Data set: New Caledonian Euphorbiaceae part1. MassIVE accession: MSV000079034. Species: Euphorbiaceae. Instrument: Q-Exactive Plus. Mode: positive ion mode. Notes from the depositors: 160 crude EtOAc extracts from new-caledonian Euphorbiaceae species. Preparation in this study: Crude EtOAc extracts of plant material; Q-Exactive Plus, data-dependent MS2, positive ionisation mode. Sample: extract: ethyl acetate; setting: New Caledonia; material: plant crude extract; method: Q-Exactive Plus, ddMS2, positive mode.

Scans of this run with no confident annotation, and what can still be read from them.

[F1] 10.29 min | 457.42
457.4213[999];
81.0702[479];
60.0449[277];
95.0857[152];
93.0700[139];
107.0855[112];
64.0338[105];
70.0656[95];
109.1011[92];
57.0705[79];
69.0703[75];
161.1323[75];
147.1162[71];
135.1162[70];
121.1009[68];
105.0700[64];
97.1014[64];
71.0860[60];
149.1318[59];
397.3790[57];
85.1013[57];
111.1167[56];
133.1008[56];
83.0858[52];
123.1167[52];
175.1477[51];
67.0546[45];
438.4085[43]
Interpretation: Small ions: 161.1323 C12H17+, 133.1008 C10H13+, 123.1167 C9H15+, 111.1167 C8H15+, 109.1011 C8H13+, 107.0855 C8H11+, 105.0700 C8H9+, 97.1014 C7H13+, 95.0857 C7H11+, 93.0700 C7H9+, 85.1013 C6H13+, 83.0858 C6H11+, 81.0702 C6H9+, 71.0860 C5H11+, 70.0656 C4H8N+, 69.0703 C5H9+, 67.0546 C5H7+, 60.0449 C2H6NO+, 57.0705 C4H9+. Possible markers: 70.0656 (proline immonium).

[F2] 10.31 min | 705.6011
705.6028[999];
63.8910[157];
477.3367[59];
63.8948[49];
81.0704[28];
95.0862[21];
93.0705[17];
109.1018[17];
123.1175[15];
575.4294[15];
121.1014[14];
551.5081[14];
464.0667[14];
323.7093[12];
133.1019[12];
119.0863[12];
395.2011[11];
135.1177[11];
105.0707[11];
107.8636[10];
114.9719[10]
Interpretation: Small ions: 133.1019 C10H13+, 123.1175 C9H15+, 119.0863 C9H11+, 109.1018 C8H13+, 95.0862 C7H11+, 93.0705 C7H9+, 81.0704 C6H9+.

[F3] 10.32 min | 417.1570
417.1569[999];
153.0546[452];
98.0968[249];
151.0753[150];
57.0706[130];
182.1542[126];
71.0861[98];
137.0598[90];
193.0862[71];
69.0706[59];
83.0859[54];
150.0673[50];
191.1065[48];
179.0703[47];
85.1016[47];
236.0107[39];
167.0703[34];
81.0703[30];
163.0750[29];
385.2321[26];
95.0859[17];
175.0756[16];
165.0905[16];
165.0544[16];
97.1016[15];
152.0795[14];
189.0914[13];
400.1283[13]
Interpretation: Small ions: 153.0546 C8H9O3+, 98.0968 C6H12N+, 85.1016 C6H13+, 83.0859 C6H11+, 81.0703 C6H9+, 71.0861 C5H11+, 69.0706 C5H9+, 57.0706 C4H9+.

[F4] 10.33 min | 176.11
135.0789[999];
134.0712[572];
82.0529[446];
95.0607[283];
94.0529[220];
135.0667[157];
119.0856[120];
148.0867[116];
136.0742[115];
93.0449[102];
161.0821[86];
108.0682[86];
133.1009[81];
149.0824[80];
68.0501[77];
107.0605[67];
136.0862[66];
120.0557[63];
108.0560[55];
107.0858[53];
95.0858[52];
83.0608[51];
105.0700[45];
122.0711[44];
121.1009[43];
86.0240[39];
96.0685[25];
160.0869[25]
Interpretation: Unknown.

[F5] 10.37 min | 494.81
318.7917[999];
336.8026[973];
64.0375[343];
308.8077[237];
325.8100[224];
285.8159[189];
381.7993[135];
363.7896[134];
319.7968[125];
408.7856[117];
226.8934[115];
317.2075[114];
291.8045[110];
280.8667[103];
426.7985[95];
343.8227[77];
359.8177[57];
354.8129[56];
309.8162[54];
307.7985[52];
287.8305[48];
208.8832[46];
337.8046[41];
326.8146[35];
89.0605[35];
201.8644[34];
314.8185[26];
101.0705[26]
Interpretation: Likely inorganic or metal-containing ion. Confidence 0.80.

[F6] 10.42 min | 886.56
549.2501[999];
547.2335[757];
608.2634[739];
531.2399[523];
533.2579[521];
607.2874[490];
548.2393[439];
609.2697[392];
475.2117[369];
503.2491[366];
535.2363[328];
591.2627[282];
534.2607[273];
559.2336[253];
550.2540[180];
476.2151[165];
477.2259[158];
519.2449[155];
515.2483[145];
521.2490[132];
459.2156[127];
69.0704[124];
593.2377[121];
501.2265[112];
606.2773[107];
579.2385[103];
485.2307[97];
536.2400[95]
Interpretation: Best ion formula, uncertain: C55H73N4O6+. What was isolated is the M+1 isotope of that ion. Confidence 0.55.

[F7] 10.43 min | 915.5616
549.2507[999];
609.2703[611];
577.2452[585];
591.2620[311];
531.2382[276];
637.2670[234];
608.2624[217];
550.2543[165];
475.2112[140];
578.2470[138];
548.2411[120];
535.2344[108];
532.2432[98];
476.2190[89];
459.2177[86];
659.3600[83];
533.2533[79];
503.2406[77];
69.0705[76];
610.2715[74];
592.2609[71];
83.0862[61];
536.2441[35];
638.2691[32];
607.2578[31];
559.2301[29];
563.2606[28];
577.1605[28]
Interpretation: Small ions: 83.0862 C6H11+, 69.0705 C5H9+.

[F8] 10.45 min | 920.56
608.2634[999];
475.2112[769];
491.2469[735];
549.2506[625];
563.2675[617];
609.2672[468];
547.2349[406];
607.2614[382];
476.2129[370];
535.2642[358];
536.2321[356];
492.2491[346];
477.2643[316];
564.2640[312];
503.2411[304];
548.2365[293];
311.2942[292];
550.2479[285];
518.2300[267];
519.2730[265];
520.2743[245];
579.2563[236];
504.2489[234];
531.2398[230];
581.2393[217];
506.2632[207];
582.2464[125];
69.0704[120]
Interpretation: Ion C55H75N4O8+, likely [M+H]+ of C55H74N4O8; structure open. What was isolated is the M+1 isotope of that ion. Confidence 0.75.

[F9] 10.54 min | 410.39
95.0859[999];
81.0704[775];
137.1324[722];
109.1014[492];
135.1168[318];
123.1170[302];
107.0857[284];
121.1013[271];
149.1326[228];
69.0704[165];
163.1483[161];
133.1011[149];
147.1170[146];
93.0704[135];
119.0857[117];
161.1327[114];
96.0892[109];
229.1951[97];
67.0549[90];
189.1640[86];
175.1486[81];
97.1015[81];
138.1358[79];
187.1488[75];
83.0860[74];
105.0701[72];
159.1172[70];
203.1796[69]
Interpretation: Small ions: 163.1483 C12H19+, 161.1327 C12H17+, 159.1172 C12H15+, 149.1326 C11H17+, 147.1170 C11H15+, 137.1324 C10H17+, 135.1168 C10H15+, 133.1011 C10H13+, 123.1170 C9H15+, 119.0857 C9H11+, 109.1014 C8H13+, 107.0857 C8H11+, 105.0701 C8H9+, 97.1015 C7H13+, 95.0859 C7H11+, 93.0704 C7H9+, 83.0860 C6H11+, 81.0704 C6H9+, 69.0704 C5H9+, 67.0549 C5H7+.

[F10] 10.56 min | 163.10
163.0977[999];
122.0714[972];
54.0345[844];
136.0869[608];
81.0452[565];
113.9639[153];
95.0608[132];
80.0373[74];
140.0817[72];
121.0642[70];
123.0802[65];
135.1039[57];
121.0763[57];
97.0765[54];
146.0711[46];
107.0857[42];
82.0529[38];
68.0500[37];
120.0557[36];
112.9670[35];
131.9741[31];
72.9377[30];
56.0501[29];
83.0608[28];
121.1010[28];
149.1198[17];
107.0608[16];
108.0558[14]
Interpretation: Small ions: 121.0763 C7H9N2+, 95.0608 C5H7N2+, 81.0452 C4H5N2+, 54.0345 C3H4N+.

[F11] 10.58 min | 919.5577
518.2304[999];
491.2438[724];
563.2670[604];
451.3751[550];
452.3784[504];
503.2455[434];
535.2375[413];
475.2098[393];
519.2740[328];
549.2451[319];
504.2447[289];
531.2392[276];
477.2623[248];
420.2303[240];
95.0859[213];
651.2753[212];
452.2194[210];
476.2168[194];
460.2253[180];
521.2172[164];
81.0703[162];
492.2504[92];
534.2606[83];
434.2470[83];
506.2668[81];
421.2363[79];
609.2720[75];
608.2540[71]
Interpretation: Small ions: 95.0859 C7H11+, 81.0703 C6H9+.

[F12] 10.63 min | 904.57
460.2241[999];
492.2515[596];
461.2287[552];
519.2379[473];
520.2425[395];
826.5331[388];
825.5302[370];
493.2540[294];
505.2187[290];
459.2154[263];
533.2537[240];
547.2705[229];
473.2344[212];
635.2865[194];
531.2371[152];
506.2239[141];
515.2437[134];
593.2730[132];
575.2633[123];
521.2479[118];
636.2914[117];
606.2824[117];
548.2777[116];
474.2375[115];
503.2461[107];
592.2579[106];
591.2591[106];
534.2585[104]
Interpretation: Ion C55H75N4O7+, likely [M+H]+ of C55H74N4O7; structure open. Class: Tetrapyrroles and derivatives. What was isolated is the M+1 isotope of that ion. Confidence 0.81.

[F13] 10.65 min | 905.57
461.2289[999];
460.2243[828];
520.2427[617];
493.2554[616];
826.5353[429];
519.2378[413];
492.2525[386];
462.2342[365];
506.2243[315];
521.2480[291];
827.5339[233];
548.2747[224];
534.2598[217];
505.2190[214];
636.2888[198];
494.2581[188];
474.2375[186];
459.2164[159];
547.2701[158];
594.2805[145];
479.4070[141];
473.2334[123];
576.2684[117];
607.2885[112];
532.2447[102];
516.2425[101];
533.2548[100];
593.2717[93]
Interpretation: Best ion formula, uncertain: C55H75N4O7+. What was isolated is the M+2 isotope of that ion. Confidence 0.72.

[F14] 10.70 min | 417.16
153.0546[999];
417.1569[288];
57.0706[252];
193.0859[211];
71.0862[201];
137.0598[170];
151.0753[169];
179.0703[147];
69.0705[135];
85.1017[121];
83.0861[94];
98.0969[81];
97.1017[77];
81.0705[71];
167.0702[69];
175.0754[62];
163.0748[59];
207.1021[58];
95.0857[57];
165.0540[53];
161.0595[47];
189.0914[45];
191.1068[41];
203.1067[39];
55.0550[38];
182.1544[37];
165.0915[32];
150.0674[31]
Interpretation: Small ions: 153.0546 C8H9O3+, 98.0969 C6H12N+, 97.1017 C7H13+, 95.0857 C7H11+, 85.1017 C6H13+, 83.0861 C6H11+, 81.0705 C6H9+, 71.0862 C5H11+, 69.0705 C5H9+.

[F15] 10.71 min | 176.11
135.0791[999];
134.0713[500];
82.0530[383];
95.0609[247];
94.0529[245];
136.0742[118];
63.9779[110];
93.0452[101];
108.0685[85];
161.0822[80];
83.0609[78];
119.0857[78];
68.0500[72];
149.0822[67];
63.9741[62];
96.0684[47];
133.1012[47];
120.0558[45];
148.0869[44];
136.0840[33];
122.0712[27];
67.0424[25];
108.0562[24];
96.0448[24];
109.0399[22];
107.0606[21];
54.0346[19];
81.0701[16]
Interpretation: Unassigned.

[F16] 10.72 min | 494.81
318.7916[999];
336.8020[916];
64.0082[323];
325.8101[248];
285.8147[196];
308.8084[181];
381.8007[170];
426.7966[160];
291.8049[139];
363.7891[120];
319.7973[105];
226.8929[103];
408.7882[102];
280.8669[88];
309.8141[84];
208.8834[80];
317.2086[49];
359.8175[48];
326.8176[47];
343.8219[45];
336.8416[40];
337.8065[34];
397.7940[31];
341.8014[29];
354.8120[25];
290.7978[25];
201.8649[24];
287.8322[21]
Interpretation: Likely inorganic or metal-containing ion. Confidence 0.80.

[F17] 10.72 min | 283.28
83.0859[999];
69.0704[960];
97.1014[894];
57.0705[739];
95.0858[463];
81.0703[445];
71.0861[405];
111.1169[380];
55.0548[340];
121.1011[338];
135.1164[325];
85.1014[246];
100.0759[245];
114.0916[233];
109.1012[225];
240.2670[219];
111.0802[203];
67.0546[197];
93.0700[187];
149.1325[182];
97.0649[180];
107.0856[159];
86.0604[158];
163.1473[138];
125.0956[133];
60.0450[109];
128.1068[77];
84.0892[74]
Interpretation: Small ions: 83.0859 C6H11+, 81.0703 C6H9+, 71.0861 C5H11+, 69.0704 C5H9+, 67.0546 C5H7+, 60.0450 C2H6NO+, 57.0705 C4H9+, 55.0548 C4H7+.

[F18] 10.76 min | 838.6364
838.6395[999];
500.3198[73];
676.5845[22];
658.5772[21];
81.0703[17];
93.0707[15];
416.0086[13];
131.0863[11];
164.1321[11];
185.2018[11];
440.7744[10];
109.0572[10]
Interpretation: Small ions: 131.0863 C10H11+, 81.0703 C6H9+.

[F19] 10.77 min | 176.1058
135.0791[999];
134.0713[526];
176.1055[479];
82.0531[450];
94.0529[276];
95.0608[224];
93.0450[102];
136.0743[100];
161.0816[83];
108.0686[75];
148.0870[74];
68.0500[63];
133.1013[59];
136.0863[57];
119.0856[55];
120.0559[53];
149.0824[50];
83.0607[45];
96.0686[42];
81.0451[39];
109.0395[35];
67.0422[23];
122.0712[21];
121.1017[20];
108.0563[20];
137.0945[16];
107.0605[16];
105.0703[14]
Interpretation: Small ions: 149.0824 C7H9N4+, 148.0870 C8H10N3+, 134.0713 C7H8N3+, 133.1013 C10H13+, 120.0559 C6H6N3+, 119.0856 C9H11+, 68.0500 C4H6N+.
